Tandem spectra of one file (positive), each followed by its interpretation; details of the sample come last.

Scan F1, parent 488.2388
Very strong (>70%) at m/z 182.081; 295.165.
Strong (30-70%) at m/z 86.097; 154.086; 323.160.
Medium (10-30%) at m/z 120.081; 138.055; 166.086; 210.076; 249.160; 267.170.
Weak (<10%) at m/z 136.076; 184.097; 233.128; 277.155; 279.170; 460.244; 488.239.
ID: Formula candidates: C25H34N3O7+, score 0.81. Top candidate: [M+H]+ of C25H33N3O7. Under C25H34N3O7+: peaks explained: 295.165 C15H23N2O4+, 182.081 C9H12NO3+. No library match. tR 368 s.

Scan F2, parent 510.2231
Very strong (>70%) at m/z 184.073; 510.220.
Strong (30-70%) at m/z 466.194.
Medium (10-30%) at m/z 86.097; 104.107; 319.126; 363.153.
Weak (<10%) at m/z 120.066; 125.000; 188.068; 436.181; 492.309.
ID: Low-mass fragments fit 120.066 C4H10NO3+, 104.107 C5H14NO+, 86.097 C5H12N+. Formula: undetermined. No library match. tR 368 s.

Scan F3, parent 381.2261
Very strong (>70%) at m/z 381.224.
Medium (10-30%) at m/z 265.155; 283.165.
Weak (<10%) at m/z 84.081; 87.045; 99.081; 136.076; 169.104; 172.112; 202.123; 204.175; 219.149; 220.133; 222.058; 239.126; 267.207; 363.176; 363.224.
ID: Low-mass fragments fit 172.112 C12H14N+, 136.076 C8H10NO+, 99.081 C6H11O+, 84.081 C5H10N+. Formula: undetermined. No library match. tR 368 s.

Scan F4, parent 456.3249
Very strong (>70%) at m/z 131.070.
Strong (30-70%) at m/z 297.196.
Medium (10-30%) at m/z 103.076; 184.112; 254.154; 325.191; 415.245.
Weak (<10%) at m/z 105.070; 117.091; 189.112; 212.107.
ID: Low-mass fragments fit 131.070 C6H11O3+, 117.091 C6H13O2+, 103.076 C5H11O2+. Formula: undetermined. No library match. tR 371 s.

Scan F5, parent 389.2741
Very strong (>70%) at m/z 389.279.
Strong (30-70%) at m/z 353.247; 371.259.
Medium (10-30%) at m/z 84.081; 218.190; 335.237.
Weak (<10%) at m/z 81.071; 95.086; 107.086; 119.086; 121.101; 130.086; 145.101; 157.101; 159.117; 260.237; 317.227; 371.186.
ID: Low-mass fragments fit 159.117 C12H15+, 157.101 C12H13+, 145.101 C11H13+, 130.086 C6H12NO2+, 107.086 C8H11+, 95.086 C7H11+, 84.081 C5H10N+, 81.071 C6H9+. Formula: undetermined. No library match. tR 371 s.

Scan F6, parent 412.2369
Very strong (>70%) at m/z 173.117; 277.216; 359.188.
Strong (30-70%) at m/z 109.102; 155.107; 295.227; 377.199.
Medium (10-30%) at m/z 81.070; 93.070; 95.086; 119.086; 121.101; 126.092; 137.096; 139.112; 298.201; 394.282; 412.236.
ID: Losses from the precursor: H2O + NH3 to 377.199. Fragment formulas: 359.188 C18H31O5S+, 173.117 C9H17O3+, 109.102 C8H13+. Ion formula C18H38NO7S+; adduct and structure open. (p = 0.92). tR 373 s.

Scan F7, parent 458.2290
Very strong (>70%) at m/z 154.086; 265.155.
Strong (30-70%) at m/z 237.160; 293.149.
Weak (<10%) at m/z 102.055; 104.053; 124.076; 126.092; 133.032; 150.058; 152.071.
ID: Formula candidates: C24H32N3O6+, score 0.85. Top candidate: [M+H]+ of C24H31N3O6. Under C24H32N3O6+: fragments: 293.149 C15H21N2O4+, 265.155 C14H21N2O3+, 154.086 C8H12NO2+. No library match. tR 373 s.

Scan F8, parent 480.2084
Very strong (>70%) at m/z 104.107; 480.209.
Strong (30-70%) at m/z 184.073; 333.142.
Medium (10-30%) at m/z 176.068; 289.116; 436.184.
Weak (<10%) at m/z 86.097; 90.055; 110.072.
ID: Low-mass fragments fit 104.107 C5H14NO+, 90.055 C3H8NO2+, 86.097 C5H12N+. Formula: undetermined. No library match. tR 374 s.

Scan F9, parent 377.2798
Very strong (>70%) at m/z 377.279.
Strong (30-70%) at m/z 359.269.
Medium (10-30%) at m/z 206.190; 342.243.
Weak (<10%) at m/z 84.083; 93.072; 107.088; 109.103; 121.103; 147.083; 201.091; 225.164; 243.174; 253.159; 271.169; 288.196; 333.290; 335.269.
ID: Losses from the precursor: H2O to 359.269, H2O + NH3 to 342.243, C2H2O to 335.269, CO2 to 333.290. Fragments: 359.269 C22H35N2O2+, 342.243 C22H32NO2+, 335.269 C20H35N2O2+, 333.290 C21H37N2O+, 243.174 C17H23O+, 206.190 C14H24N+. Ion C22H37N2O3+, likely [M+H]+ of C22H36N2O3; structure open. (p = 0.72). tR 375 s.

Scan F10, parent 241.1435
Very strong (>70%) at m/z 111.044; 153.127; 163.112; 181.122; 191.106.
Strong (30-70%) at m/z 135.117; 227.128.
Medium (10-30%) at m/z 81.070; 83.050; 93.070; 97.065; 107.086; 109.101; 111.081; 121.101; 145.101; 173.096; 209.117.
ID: Losses from the precursor: CH4O to 209.117, C2H4O2 to 181.122, C5H8O4 to 109.101. Ion C13H21O4+, likely [M+H]+ of C13H20O4; structure open. (p = 0.72). tR 375 s.
Ranked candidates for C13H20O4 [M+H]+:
0.09 methyl 7-(3-hydroxy-5-oxocyclopenten-1-yl)heptanoate, COC(=O)CCCCCCC1=CC(O)CC1=O
0.09 methyl 7-(2,5-dioxocyclopentyl)heptanoate, COC(=O)CCCCCCC1C(=O)CCC1=O
0.04 methyl 7-(2-methyl-5-oxo-2H-furan-4-yl)heptanoate, COC(=O)CCCCCCC1=CC(C)OC1=O
0.04 methyl 7-(4-hydroxy-5-oxocyclopenten-1-yl)heptanoate, COC(=O)CCCCCCC1=CCC(O)C1=O
0.74 something else

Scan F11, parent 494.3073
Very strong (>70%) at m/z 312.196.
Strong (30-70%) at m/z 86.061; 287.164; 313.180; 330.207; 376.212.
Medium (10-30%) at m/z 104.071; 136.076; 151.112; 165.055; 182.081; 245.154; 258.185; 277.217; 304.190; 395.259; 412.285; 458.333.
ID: Low-mass fragments fit 151.112 C10H15O+, 136.076 C8H10NO+, 104.071 C4H10NO2+, 86.061 C4H8NO+. Formula: undetermined. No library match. tR 375 s.

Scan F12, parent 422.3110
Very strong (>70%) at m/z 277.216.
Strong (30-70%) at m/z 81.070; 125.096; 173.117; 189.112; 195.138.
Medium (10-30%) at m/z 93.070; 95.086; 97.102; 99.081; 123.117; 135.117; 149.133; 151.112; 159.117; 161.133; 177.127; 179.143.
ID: Likely the lipid MG 18:1;O3 (C21H40O7, [M+NH4]+). (p = 0.83). tR 378 s.

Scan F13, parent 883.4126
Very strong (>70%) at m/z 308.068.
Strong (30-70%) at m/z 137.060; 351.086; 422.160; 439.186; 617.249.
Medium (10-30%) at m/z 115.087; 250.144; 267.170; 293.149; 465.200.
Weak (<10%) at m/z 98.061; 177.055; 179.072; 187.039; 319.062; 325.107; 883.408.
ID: Main product ions: 617.249 C34H37N2O9+, 422.160 C24H24NO6+, 351.086 C20H15O6+, 308.068 C16H10N3O4+. Tentative composition C48H59N4O12+. (p = 0.63). tR 379 s.

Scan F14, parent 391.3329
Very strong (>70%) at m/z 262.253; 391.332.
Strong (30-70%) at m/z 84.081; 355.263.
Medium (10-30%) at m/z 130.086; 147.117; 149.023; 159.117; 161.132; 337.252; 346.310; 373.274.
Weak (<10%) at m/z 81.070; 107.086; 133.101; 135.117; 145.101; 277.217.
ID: Low-mass fragments fit 161.132 C12H17+, 159.117 C12H15+, 147.117 C11H15+, 135.117 C10H15+, 130.086 C6H12NO2+, 107.086 C8H11+, 84.081 C5H10N+, 81.070 C6H9+. Formula: undetermined. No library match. tR 384 s.

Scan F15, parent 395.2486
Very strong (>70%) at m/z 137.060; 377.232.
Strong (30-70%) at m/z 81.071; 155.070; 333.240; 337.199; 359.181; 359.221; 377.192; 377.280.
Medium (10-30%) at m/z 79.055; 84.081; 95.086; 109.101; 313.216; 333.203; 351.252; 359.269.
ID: Low-mass fragments fit 155.070 C8H11O3+, 109.101 C8H13+, 95.086 C7H11+, 84.081 C5H10N+, 81.071 C6H9+, 79.055 C6H7+. Formula: undetermined. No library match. tR 385 s.

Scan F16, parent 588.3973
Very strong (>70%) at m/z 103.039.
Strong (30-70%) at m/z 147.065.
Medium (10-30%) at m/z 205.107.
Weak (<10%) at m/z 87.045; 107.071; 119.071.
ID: Main product ions: 147.065 C6H11O4+, 103.039 C4H7O3+. Tentative composition C27H58NO12+. (p = 0.50). tR 386 s.

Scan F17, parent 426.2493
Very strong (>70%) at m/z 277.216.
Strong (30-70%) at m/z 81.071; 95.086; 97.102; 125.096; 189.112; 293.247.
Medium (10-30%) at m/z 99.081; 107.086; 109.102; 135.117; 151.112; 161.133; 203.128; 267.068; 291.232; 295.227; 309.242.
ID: Tentative composition C22H36NO7+. The call may need more than this one scan. (p = 0.63). tR 386 s.

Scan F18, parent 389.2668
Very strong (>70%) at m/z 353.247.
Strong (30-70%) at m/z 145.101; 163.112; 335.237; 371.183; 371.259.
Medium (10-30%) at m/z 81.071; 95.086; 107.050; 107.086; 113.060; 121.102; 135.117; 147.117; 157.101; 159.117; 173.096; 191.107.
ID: Losses from the precursor: 2 H2O to 353.247, 3 H2O to 335.237. Ion formula C24H37O4+; adduct and structure open. Class: Steroids and steroid derivatives. A better scan would help confirm this. (p = 0.96). tR 387 s.

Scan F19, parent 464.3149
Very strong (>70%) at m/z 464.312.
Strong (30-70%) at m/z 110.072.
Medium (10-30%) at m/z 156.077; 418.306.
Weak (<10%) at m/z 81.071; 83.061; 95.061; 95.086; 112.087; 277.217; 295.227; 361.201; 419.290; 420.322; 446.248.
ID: Low-mass fragments fit 156.077 C6H10N3O2+, 112.087 C5H10N3+, 110.072 C5H8N3+, 95.086 C7H11+, 95.061 C5H7N2+, 83.061 C4H7N2+, 81.071 C6H9+. Formula: undetermined. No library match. tR 388 s.

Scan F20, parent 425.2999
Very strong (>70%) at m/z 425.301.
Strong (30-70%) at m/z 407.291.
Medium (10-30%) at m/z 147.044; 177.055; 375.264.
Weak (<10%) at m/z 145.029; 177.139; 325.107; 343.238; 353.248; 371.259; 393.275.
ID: Losses from the precursor: H2O to 407.291. Ion C23H41N2O5+, likely [M+H]+ of C23H40N2O5; structure open. A better scan would help confirm this. (p = 0.74). tR 389 s.

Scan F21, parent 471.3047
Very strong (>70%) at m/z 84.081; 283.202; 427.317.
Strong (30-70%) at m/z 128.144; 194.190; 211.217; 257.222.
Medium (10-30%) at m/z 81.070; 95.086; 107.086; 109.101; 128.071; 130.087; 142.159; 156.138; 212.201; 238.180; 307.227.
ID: Losses from the precursor: CO2 to 427.317. Tentative composition C24H43N2O7+. A better scan would help confirm this. (p = 0.66). tR 389 s.

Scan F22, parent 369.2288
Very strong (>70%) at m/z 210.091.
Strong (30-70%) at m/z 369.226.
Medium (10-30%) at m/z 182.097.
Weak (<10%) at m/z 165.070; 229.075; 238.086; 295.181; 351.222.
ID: Tentative composition C21H29N4O2+. (p = 0.55). tR 390 s.

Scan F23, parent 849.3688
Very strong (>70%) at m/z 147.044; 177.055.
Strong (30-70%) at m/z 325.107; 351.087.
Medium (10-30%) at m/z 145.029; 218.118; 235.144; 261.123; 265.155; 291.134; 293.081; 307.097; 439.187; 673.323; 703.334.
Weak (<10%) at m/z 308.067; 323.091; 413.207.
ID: Assigned ions: 351.087 C20H15O6+, 325.107 C19H17O5+, 177.055 C10H9O3+, 147.044 C9H7O2+. Ion C47H53N4O11+, likely [M+H]+ of C47H52N4O11; structure open. (p = 0.84). tR 390 s.

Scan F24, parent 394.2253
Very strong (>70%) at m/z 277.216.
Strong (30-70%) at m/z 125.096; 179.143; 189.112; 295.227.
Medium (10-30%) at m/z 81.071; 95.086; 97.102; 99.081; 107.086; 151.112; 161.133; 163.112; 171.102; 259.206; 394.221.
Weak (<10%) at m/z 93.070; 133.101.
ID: Low-mass fragments fit 171.102 C9H15O3+, 161.133 C12H17+, 151.112 C10H15O+, 125.096 C8H13O+, 99.081 C6H11O+, 97.102 C7H13+, 95.086 C7H11+, 81.071 C6H9+. Formula: undetermined. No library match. tR 391 s.

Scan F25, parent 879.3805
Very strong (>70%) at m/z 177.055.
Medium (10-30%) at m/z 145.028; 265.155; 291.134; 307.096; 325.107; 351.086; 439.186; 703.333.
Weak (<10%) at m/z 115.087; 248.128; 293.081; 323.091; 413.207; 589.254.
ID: Main product ions: 351.086 C20H15O6+, 325.107 C19H17O5+, 265.155 C14H21N2O3+, 177.055 C10H9O3+. Ion C48H55N4O12+, likely [M+H]+ of C48H54N4O12; structure open. (p = 0.88). tR 392 s.

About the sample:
Source: Mus musculus
MS platform: Q Exactive
Study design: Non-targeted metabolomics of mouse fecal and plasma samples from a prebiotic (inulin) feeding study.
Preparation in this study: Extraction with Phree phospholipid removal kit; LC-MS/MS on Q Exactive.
Extract: Phree phospholipid removal kit
Material: feces
Treatment: inulin prebiotic
Data set: Plasma and Fecal Samples
MassIVE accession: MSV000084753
